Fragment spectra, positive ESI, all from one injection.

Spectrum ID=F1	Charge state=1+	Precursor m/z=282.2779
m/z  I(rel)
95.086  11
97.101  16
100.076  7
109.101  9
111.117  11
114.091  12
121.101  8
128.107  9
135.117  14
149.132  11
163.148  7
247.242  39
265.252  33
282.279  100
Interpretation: Tentatively the lipid FA 18:1 amide (C18H35NO, [M+H]+). Eluted at 52.7 min.
Fragment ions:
- 95.086: C7H11+
- 97.101: C7H13+
- 100.076: C5H10NO+
- 109.101: C8H13+
- 111.117: C8H15+
- 114.091: C6H12NO+
- 121.101: C9H13+
- 128.107: C7H14NO+
- 135.117: C10H15+
- 149.132: C11H17+
- 247.242: C18H31+
- 265.252: C18H33O+
- 282.279: C18H36NO+ precursor

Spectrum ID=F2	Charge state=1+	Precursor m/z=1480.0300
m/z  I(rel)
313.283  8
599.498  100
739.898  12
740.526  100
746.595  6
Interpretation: Ion formula probably C82H149N2O16P2+. Another ion of the same compound would help confirm this. Some main peaks are unassigned, so the spectrum may be mixed. Eluted at 52.5 min.

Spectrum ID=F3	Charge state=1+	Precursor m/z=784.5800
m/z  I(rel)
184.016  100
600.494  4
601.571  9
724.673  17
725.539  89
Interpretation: Ion formula probably C44H83NO8P+. This scan alone may not settle the call. Eluted at 54.0 min.

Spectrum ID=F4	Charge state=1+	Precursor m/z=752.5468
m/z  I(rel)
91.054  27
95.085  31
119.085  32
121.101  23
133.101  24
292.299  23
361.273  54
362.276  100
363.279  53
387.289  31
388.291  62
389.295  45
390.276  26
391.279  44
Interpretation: Ion formula probably C43H77NO7P+. What was isolated is the M+2 isotope of that ion. Eluted at 54.8 min.

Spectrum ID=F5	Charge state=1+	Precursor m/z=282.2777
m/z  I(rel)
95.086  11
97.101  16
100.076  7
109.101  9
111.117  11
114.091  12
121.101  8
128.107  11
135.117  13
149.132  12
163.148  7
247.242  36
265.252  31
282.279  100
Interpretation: Tentatively the lipid FA 18:1 amide (C18H35NO, [M+H]+). Eluted at 54.8 min.
Fragment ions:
- 95.086: C7H11+
- 97.101: C7H13+
- 100.076: C5H10NO+
- 109.101: C8H13+
- 111.117: C8H15+
- 114.091: C6H12NO+
- 121.101: C9H13+
- 128.107: C7H14NO+
- 135.117: C10H15+
- 149.132: C11H17+
- 247.242: C18H31+
- 265.252: C18H33O+
- 282.279: C18H36NO+ precursor

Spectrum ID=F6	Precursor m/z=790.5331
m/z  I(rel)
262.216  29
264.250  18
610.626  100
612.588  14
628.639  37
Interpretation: Ion formula probably C45H77NO8P+. This scan alone may not settle the call. Some main peaks are unassigned, so the spectrum may be mixed. Eluted at 53.1 min.

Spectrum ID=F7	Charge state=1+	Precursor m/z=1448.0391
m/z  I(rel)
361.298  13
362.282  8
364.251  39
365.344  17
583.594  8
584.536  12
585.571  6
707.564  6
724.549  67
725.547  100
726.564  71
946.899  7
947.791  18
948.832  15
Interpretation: The ion is C82H149N2O14P2+. Another ion of the same compound would help confirm this. Some main peaks are unassigned, so the spectrum may be mixed. Eluted at 54.6 min.

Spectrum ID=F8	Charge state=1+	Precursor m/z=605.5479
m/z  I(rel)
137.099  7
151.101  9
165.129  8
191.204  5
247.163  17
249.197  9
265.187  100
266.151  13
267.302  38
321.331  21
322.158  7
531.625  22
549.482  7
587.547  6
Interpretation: Ion formula probably C39H73O4+. Eluted at 52.9 min.

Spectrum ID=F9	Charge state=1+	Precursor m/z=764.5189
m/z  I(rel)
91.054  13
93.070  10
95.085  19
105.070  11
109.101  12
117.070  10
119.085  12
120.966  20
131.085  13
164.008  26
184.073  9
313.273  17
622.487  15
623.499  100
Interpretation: The ion is C43H75NO8P+. Eluted at 52.7 min.

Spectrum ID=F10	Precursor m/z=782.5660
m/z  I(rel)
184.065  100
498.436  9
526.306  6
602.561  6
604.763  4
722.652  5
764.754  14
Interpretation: Ion formula probably C44H81NO8P+. Eluted at 53.1 min.
Fragment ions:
- 602.561: C36H77NO3P+

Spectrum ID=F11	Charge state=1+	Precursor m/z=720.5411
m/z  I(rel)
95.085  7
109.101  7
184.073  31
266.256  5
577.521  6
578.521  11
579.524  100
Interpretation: Precursor loses C2H8NO4P to 579.524. Small ions: 109.101 C8H13+, 95.085 C7H11+. Eluted at 55.2 min.

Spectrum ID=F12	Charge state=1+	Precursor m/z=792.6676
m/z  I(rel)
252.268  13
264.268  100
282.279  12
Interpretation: Tentatively the lipid HexCer 42:2;O2 (C48H91NO8, [M+H-H2O]+). Eluted at 55.2 min.
Fragment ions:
- 252.268: C17H34N+
- 264.268: C18H34N+
- 282.279: C18H36NO+

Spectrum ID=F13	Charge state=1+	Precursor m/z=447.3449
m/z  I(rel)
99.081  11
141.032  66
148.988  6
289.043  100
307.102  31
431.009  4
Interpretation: Ion formula probably C28H47O4+. Some main peaks are unassigned, so the spectrum may be mixed. Eluted at 53.1 min.

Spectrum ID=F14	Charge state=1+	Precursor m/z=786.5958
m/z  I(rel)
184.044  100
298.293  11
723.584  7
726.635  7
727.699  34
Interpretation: Ion formula probably C44H85NO8P+. Eluted at 54.4 min.

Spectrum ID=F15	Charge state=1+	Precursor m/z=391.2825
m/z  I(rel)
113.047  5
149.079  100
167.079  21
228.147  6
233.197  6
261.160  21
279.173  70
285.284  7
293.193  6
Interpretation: Ion formula probably C24H39O4+. This scan alone may not settle the call. Eluted at 53.1 min.

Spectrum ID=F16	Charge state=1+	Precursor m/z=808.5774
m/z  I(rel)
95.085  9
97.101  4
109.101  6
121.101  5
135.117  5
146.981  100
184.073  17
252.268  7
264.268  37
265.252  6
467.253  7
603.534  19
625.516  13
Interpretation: Tentatively the lipid PC 36:2 (C44H84NO8P, [M+Na]+). This scan alone may not settle the call. Eluted at 54.7 min.
Fragment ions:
- 95.085: C7H11+
- 97.101: C7H13+
- 109.101: C8H13+
- 121.101: C9H13+
- 135.117: C10H15+
- 146.981: C2H5NaO4P+
- 252.268: C17H34N+
- 264.268: C18H34N+
- 265.252: C18H33O+
- 467.253: C23H41NaO6P+

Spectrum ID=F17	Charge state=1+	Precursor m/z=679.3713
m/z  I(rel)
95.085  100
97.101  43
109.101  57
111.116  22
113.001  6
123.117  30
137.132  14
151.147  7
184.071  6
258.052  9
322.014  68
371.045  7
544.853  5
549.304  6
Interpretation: Candidate ion formulas, none certain: C42H51N2O6+ 0.17. Small ions: 137.132 C10H17+, 123.117 C9H15+, 111.116 C8H15+, 109.101 C8H13+, 97.101 C7H13+, 95.085 C7H11+. Eluted at 54.8 min.

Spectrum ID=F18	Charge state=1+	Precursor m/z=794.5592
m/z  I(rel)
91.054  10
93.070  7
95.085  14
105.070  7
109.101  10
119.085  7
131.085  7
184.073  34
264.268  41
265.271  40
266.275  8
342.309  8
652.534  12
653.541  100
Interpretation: Precursor loses C2H8NO4P to 653.541. Small ions: 131.085 C10H11+, 119.085 C9H11+, 109.101 C8H13+, 105.070 C8H9+, 95.085 C7H11+, 93.070 C7H9+, 91.054 C7H7+. Eluted at 55.3 min.

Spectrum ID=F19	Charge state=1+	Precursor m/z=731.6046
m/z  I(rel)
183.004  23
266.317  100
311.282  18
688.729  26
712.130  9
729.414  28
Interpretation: Ion formula probably C41H84N2O6P+. This scan alone may not settle the call. Eluted at 53.6 min.

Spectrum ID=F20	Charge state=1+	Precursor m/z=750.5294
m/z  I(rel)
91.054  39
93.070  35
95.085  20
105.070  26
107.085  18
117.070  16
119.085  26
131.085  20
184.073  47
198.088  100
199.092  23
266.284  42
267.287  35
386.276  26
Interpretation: Small ions: 131.085 C10H11+, 119.085 C9H11+, 117.070 C9H9+, 107.085 C8H11+, 105.070 C8H9+, 95.085 C7H11+, 93.070 C7H9+, 91.054 C7H7+. Eluted at 53.8 min.

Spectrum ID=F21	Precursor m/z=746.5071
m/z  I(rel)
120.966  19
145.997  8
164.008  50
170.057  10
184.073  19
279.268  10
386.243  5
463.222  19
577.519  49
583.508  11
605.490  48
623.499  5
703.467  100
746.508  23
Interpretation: Ion formula probably C41H74NNaO7P+. This scan alone may not settle the call. Eluted at 54.8 min.
Fragment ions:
- 145.997: C2H6NNaO3P+
- 164.008: C2H8NNaO4P+
- 279.268: C19H35O+
- 386.243: C18H38NNaO4P+
- 463.222: C23H37NaO6P+
- 577.519: C37H69O4+
- 583.508: C39H67O3+
- 703.467: C39H69NaO7P+
- 746.508: C41H74NNaO7P+ precursor

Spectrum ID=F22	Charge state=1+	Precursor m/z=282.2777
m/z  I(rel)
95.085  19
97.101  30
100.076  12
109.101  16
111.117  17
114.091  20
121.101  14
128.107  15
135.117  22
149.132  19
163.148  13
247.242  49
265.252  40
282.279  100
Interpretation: Tentatively the lipid FA 18:1 amide (C18H35NO, [M+H]+). Eluted at 53.7 min.
Fragment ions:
- 95.085: C7H11+
- 97.101: C7H13+
- 100.076: C5H10NO+
- 109.101: C8H13+
- 111.117: C8H15+
- 114.091: C6H12NO+
- 121.101: C9H13+
- 128.107: C7H14NO+
- 135.117: C10H15+
- 149.132: C11H17+
- 247.242: C18H31+
- 265.252: C18H33O+
- 282.279: C18H36NO+ precursor

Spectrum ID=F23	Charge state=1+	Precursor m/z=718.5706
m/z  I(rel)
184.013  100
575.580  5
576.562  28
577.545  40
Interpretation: Tentatively the lipid PC O-32:1 (C40H80NO7P, [M+H]+). Eluted at 52.9 min.

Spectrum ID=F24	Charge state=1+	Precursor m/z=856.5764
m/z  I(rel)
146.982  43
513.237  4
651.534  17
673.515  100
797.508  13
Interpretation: Tentatively the lipid PC 40:6 (C48H84NO8P, [M+Na]+). Eluted at 54.6 min.
Fragment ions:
- 146.982: C2H5NaO4P+
- 513.237: C27H39NaO6P+
- 797.508: C45H75NaO8P+

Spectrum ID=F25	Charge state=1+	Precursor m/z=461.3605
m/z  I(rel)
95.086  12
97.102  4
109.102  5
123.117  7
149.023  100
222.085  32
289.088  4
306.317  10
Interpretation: Ion formula probably C29H49O4+. This spectrum alone may not be enough to confirm it. Eluted at 53.1 min.
Fragment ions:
- 95.086: C7H11+
- 97.102: C7H13+
- 123.117: C9H15+
- 149.023: C8H5O3+
Structure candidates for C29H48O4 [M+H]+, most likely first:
- 1-O-decyl 2-O-undecyl benzene-1,2-dicarboxylate, CCCCCCCCCCCOC(=O)c1ccccc1C(=O)OCCCCCCCCCC (0.20)
- 2-henicosoxycarbonylbenzoic acid, CCCCCCCCCCCCCCCCCCCCCOC(=O)c1ccccc1C(=O)O (0.07)
- 2-O-heptan-2-yl 1-O-tetradecyl benzene-1,2-dicarboxylate, CCCCCCCCCCCCCCOC(=O)c1ccccc1C(=O)OC(C)CCCCC (0.03)
- not listed (0.70)

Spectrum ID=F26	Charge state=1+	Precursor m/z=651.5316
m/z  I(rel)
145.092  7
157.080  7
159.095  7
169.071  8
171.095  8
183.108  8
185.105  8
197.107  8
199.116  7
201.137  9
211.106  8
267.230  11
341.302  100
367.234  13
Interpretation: The ion is C43H71O4+. This scan alone may not settle the call. Eluted at 52.9 min.

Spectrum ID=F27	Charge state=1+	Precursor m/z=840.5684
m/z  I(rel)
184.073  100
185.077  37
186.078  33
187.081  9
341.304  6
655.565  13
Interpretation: Ion formula probably C46H83NO10P+. This scan alone may not settle the call. Eluted at 55.2 min.
Fragment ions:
- 184.073: C5H15NO4P+
- 341.304: C21H41O3+
- 655.565: C43H75O4+

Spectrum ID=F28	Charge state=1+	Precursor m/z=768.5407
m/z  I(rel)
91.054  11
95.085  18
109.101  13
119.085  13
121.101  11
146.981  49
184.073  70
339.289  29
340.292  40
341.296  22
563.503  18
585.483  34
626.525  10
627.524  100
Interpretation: Precursor loses C2H8NO4P to 627.524. Small ions: 121.101 C9H13+, 119.085 C9H11+, 109.101 C8H13+, 95.085 C7H11+, 91.054 C7H7+. Eluted at 52.9 min.

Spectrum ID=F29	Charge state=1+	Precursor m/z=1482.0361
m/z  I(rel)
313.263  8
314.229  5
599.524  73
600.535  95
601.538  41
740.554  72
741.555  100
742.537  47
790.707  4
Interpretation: Ion formula probably C83H151O17P2+. This scan alone may not settle the call. Some main peaks are unassigned, so the spectrum may be mixed. Eluted at 52.6 min.

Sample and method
Species: Mus musculus
Instrument: LTQ Orbitrap Velos
Run details: strain: C57BL/6J; time: 1 days; material: brain cortex; method: LC-MS/MS lipidomics, positive mode, C18 150 mm; treatment: wild-type West Nile virus; extract: MPLEx chloroform/methanol, lipid phase
Dataset: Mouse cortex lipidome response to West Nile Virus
